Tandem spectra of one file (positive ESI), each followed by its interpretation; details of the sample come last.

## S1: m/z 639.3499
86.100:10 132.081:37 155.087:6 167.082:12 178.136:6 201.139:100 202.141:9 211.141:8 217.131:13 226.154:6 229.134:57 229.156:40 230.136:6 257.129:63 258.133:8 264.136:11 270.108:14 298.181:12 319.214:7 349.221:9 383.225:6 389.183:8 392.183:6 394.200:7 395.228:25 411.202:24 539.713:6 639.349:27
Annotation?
C33H47N6O7+; most likely C33H46N6O7 as [M+H]+. No structure assigned. It comes off at 3.2 min.
Peak formulas, by exact mass: 639.349 C33H47N6O7+ precursor; 411.202 C22H27N4O4+; 395.228 C19H31N4O5+; 394.200 C24H28NO4+; 389.183 C19H25N4O5+; 298.181 C19H24NO2+; 270.108 C11H16N3O5+; 257.129 C15H17N2O2+; 229.134 C14H17N2O+; 226.154 C11H20N3O2+; 211.141 C6H19N4O4+; 201.139 C13H17N2+; 167.082 C8H11N2O2+; 132.081 C9H10N+

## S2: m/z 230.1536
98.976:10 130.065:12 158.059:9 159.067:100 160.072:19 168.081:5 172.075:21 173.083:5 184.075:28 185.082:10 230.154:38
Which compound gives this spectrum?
C15H20NO+; most likely C15H19NO as [M+H]+. No structure assigned. This scan alone may not settle the call. It comes off at 4.2 min.
Structure candidates for C15H19NO [M+H]+, most likely first: 0.10 2-hexyl-1H-quinolin-4-one, CCCCCCc1cc(=O)c2ccccc2[nH]1 (in silico); 0.04 CC(C)CCCc1cc(=O)c2ccccc2[nH]1 (in silico); 0.03 2-(2,3-dimethylbutyl)quinoline-4-one, CC(C)C(C)Cc1cc(=O)c2ccccc2[nH]1; 0.83 not listed
Peak formulas, by exact mass: 230.154 C15H20NO+ precursor; 172.075 C11H10NO+ loss of C4H10; 168.081 C12H10N+ loss of C3H10O; 159.067 C10H9NO+•; 130.065 C9H8N+

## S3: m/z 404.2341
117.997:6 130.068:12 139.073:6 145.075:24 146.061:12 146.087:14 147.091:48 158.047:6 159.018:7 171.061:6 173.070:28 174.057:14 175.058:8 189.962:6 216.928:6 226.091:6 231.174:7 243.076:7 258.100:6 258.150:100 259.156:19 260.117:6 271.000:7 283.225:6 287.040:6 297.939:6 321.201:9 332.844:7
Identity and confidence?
Small ions: 147.091 C9H11N2+, 145.075 C9H9N2+. No confident formula. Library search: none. It comes off at 4.4 min.

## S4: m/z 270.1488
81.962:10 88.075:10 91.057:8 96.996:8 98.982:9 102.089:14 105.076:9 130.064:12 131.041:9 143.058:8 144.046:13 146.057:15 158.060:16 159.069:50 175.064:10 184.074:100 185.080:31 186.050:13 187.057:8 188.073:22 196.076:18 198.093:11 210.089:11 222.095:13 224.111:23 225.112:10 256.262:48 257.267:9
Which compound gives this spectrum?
Small ions: 130.064 C9H8N+. No confident formula. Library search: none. It comes off at 4.5 min.

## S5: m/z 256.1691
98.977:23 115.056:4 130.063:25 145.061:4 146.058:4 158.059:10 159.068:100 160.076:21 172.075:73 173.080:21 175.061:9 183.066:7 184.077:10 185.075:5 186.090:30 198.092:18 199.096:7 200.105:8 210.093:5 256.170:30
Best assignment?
Ion formula C17H22NO+; adduct and structure open. This scan alone may not settle the call. It comes off at 4.6 min.
Peak formulas, by exact mass: 256.170 C17H22NO+ precursor; 198.092 C13H12NO+ loss of C4H10; 172.075 C11H10NO+ loss of C6H12; 160.076 C10H10NO+ loss of C7H12; 159.068 C10H9NO+•; 158.059 C10H8NO+ loss of C7H14

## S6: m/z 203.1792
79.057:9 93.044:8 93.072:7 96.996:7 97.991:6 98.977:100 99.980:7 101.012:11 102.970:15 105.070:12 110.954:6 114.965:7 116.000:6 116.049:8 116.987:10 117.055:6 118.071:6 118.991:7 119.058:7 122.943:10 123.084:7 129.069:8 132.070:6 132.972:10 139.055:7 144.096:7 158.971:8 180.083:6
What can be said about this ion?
Small ions: 105.070 C8H9+. No confident formula. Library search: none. It comes off at 5.8 min.

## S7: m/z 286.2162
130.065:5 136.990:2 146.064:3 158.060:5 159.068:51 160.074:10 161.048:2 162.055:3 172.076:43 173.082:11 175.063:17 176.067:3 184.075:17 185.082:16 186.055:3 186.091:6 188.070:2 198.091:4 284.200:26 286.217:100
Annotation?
Candidate ion formulas, none certain: C19H28NO+ (43% of fragment height). If right, neutral C19H27NO, [M+H]+. If C19H28NO+: fragment formulas: 186.091 C12H12NO+, 172.076 C11H10NO+, 158.060 C10H8NO+, 130.065 C9H8N+. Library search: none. It comes off at 6.0 min.

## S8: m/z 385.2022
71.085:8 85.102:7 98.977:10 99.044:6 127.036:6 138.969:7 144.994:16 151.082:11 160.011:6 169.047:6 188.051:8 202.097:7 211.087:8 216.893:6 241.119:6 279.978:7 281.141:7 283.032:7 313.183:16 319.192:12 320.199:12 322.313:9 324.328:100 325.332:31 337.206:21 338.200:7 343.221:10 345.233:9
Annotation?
Small ions: 85.102 C6H13+, 71.085 C5H11+. No confident formula. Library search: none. It comes off at 6.3 min.

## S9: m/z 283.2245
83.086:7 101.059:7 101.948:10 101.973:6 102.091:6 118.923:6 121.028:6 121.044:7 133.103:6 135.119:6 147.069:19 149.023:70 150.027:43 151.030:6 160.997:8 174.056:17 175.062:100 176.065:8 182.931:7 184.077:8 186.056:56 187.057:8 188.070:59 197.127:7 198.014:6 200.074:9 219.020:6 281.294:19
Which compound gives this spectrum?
Small ions: 83.086 C6H11+. No confident formula. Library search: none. It comes off at 6.4 min.

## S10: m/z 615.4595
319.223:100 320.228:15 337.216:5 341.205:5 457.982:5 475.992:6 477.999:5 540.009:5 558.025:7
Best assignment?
Best ion formula, uncertain: C36H64NaO6+. It comes off at 6.6 min.
Peak formulas, by exact mass: 337.216 C23H29O2+; 319.223 C18H32NaO3+

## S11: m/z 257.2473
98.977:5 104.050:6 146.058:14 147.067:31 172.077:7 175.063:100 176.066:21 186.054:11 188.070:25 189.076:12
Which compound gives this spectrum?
No confident formula. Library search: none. It comes off at 8.1 min.

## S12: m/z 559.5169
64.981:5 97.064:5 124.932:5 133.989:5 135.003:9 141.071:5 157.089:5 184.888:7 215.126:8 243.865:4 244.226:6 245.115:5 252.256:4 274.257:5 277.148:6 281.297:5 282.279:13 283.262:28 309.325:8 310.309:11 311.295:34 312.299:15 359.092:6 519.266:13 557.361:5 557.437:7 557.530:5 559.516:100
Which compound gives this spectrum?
Small ions: 141.071 C11H9+. No confident formula. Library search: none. It comes off at 9.4 min.

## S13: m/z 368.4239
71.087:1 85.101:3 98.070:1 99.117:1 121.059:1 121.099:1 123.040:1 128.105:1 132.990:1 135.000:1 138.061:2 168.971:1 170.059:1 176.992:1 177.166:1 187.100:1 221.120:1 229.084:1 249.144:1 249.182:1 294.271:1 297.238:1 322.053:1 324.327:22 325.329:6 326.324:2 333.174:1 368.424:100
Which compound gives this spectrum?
Small ions: 99.117 C7H15+, 85.101 C6H13+. No confident formula. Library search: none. It comes off at 10.0 min.

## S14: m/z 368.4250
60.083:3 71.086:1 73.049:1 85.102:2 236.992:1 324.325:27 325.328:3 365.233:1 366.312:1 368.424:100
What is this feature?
Small ions: 85.102 C6H13+, 71.086 C5H11+. No confident formula. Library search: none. It comes off at 10.6 min.

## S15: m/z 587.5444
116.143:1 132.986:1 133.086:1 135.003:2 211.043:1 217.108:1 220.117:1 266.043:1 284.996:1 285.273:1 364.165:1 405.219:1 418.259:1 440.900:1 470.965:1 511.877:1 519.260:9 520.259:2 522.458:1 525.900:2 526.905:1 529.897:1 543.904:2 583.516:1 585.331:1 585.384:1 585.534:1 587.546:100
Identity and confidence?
Small ions: 133.086 C6H13O3+, 116.143 C7H18N+. No confident formula. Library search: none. It comes off at 11.5 min.

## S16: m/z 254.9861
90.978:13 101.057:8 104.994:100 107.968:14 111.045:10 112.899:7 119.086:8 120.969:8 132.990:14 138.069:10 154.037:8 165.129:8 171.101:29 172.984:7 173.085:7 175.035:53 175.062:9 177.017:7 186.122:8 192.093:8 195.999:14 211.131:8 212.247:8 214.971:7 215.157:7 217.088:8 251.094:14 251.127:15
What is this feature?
No confident formula. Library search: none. It comes off at 11.8 min.

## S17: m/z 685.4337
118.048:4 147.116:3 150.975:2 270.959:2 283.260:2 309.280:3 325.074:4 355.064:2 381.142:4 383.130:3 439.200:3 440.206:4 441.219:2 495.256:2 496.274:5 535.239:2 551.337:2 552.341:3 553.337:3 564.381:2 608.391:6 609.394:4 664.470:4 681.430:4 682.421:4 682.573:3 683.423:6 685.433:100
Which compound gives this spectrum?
Small ions: 147.116 C11H15+. No confident formula. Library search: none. It comes off at 12.0 min.

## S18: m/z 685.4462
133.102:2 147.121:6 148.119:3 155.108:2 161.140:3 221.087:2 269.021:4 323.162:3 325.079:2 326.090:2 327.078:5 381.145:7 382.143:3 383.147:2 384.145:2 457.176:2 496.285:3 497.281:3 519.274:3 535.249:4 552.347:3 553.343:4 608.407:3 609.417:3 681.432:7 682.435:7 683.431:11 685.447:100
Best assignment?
Small ions: 161.140 C6H17N4O+. No confident formula. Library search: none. It comes off at 12.0 min.

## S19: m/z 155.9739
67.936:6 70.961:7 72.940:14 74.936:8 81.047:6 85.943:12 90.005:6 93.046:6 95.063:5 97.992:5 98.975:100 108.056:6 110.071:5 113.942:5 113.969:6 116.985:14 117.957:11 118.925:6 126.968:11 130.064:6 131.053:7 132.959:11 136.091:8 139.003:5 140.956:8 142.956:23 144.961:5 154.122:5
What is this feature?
Reads as inorganic or metal-containing ion. It comes off at 12.9 min.

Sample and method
Sample origin: Pseudomonas aeruginosa
Acquired on: maXis
This injection: strain: PA14; method: Bruker maXis LC-MS/MS
Study: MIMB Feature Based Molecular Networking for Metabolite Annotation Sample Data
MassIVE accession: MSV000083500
